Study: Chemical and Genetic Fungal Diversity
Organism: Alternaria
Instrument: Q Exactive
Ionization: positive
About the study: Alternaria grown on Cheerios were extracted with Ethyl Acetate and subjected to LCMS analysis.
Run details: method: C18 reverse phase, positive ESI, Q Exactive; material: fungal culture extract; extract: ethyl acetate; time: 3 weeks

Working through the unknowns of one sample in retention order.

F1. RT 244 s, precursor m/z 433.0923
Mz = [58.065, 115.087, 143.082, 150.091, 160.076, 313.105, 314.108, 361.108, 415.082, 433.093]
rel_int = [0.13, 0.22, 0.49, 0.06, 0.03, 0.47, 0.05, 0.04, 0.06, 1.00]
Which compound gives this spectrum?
Composition C19H22NaO8S+; not identified further. Another ion of the same compound would help confirm this.

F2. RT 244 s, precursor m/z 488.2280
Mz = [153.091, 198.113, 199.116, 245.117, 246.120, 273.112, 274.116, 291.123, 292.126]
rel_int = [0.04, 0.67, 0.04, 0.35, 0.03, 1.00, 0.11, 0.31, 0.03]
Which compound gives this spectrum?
Tentative composition C26H34NO8+. (p = 0.51).
Fragment ions: m/z 291.123 C16H19O5+; m/z 273.112 C16H17O4+; m/z 245.117 C15H17O3+; m/z 198.113 C10H16NO3+

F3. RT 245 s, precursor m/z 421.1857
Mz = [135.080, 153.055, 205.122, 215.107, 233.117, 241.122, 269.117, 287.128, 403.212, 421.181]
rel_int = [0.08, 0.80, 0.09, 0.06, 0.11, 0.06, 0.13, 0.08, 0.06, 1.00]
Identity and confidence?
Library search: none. Ranked ion formulas (unconfirmed): C22H29O8+ 0.77. If C22H29O8+: peaks explained: 287.128 C17H19O4+, 269.117 C17H17O3+, 241.122 C16H17O2+, 233.117 C14H17O3+, 215.107 C14H15O2+, 205.122 C13H17O2+, 153.055 C8H9O3+, 135.080 C9H11O+.

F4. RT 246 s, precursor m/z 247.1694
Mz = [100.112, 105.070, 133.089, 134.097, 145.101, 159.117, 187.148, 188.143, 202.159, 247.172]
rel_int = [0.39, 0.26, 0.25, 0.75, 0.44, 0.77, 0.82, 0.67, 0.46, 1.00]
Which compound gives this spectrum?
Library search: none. No formula scored well. Losses from the precursor: C2H4O2 to 187.148. Small ions: 159.117 C12H15+, 145.101 C11H13+, 105.070 C8H9+, 100.112 C6H14N+.

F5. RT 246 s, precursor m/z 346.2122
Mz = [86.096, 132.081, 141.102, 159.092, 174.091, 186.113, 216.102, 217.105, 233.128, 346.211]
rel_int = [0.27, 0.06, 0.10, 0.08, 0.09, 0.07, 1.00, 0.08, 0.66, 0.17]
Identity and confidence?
Tentatively CCOC(=O)C(Cc1c[nH]c2ccccc12)NC(=O)C(N)CC(C)C or a related isomer (C19H27N3O3, [M+H]+). Likely class: Carboxylic acids and derivatives. (p = 0.61).
Fragment ions: m/z 346.211 C19H28N3O3+ precursor; m/z 233.128 C13H17N2O2+; m/z 216.102 C13H14NO2+; m/z 186.113 C9H16NO3+; m/z 174.091 C11H12NO+; m/z 159.092 C10H11N2+; m/z 141.102 C7H13N2O+; m/z 132.081 C9H10N+; m/z 86.096 C5H12N+
Chance of each structure for C19H27N3O3 [M+H]+: CCOC(=O)C(Cc1c[nH]c2ccccc12)NC(=O)C(N)CC(C)C, p=61%; CCOC(=O)C(Cc1c[nH]c2ccccc12)NC(=O)C(N)C(C)CC (in silico), p=4%; other, p=35%

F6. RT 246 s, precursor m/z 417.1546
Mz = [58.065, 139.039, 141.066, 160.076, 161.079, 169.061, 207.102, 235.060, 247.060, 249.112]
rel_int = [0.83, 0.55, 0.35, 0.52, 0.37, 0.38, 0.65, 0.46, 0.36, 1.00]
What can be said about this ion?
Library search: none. No formula scored well. Small ions: 169.061 C7H9N2O3+, 141.066 C6H9N2O2+, 139.039 C7H7O3+, 58.065 C3H8N+.

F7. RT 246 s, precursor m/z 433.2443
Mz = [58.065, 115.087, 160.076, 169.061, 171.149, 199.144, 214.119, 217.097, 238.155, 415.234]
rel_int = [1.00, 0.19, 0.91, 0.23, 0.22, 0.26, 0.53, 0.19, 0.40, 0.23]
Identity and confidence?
Tentatively CC(C)CC1NC(=O)C(C)N(C)C(=O)CNC(=O)C(C(O)c2ccccc2)N(C)C1=O or a related isomer (C22H32N4O5, [M+H]+). Likely class: Carboxylic acids and derivatives. (p = 0.66).
Fragment ions: m/z 415.234 C22H31N4O4+ loss of H2O; m/z 238.155 C12H20N3O2+; m/z 217.097 C12H13N2O2+; m/z 214.119 C9H16N3O3+; m/z 199.144 C10H19N2O2+; m/z 171.149 C9H19N2O+; m/z 169.061 C7H9N2O3+; m/z 160.076 C10H10NO+; m/z 115.087 C5H11N2O+; m/z 58.065 C3H8N+
Chance of each structure for C22H32N4O5 [M+H]+: CC(C)CC1NC(=O)C(C)N(C)C(=O)CNC(=O)C(C(O)c2ccccc2)N(C)C1=O, p=66%; other, p=34%

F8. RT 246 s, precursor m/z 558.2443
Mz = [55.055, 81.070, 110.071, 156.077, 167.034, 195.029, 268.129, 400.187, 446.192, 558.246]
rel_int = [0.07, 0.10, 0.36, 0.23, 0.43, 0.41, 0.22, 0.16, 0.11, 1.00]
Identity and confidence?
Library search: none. Ranked ion formulas (unconfirmed): C28H36N3O9+ 0.55. If right, neutral C28H35N3O9, [M+H]+. If C28H36N3O9+: fragments: 446.192 C22H28N3O7+, 400.187 C21H26N3O5+, 268.129 C12H18N3O4+, 195.029 C9H7O5+, 167.034 C8H7O4+, 156.077 C6H10N3O2+, 110.071 C5H8N3+, 81.070 C6H9+, 55.055 C4H7+.

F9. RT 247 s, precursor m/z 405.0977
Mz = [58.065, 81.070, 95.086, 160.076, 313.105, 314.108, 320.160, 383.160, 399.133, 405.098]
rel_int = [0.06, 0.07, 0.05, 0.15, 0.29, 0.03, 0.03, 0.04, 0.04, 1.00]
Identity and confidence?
Composition C18H22NaO7S+; not identified further. This scan alone may not settle the call.

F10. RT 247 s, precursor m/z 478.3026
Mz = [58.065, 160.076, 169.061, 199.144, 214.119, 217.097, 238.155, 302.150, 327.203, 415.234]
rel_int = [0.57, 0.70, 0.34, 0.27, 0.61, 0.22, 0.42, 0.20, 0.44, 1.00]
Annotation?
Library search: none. Ranked ion formulas (unconfirmed): C24H40N5O5+ 0.26. Small ions: 169.061 C7H9N2O3+, 58.065 C3H8N+.

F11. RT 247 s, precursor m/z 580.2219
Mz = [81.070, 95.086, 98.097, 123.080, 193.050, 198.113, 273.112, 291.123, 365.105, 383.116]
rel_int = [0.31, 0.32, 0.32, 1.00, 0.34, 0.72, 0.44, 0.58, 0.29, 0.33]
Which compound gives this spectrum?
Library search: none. Ranked ion formulas (unconfirmed): C22H39NNaO15+ 0.35. Small ions: 123.080 C8H11O+, 98.097 C6H12N+, 95.086 C7H11+, 81.070 C6H9+.

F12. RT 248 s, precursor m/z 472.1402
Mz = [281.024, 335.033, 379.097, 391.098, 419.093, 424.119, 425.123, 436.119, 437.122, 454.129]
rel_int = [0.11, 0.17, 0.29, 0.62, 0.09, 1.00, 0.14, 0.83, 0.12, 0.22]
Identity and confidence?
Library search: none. No formula scored well. Losses from the precursor: H2O to 454.129, 2 H2O to 436.119.

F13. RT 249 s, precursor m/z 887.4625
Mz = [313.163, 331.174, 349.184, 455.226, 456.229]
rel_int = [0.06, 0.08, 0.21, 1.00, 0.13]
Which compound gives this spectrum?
Tentatively CC(C)CC1NC(=O)C(C)N(C)C(=O)CNC(=O)C(C(O)c2ccccc2)N(C)C1=O or a related isomer (C22H32N4O5, [2M+Na]+). Another ion of the same compound would help confirm this. (p = 0.50)

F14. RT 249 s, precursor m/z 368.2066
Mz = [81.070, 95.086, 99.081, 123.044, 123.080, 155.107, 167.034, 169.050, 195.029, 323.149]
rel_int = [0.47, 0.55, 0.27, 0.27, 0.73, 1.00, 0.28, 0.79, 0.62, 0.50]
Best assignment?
Tentative composition C19H30NO6+. (p = 0.81).
Fragment ions: m/z 323.149 C17H23O6+ loss of C2H7N; m/z 195.029 C9H7O5+; m/z 169.050 C8H9O4+; m/z 167.034 C8H7O4+; m/z 155.107 C9H15O2+; m/z 123.080 C8H11O+; m/z 123.044 C7H7O2+; m/z 99.081 C6H11O+; m/z 95.086 C7H11+; m/z 81.070 C6H9+

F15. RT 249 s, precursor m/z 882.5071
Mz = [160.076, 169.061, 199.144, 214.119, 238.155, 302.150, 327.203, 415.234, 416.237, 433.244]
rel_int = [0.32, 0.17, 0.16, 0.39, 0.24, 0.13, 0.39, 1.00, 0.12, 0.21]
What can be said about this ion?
C44H68N9O10+; most likely C22H32N4O5 as [2M+NH4]+. No structure assigned. Another ion of the same compound would help confirm this. (p = 0.74).
Fragment ions: m/z 327.203 C15H27N4O4+; m/z 302.150 C16H20N3O3+; m/z 238.155 C12H20N3O2+; m/z 214.119 C9H16N3O3+; m/z 199.144 C10H19N2O2+; m/z 169.061 C7H9N2O3+; m/z 160.076 C10H10NO+
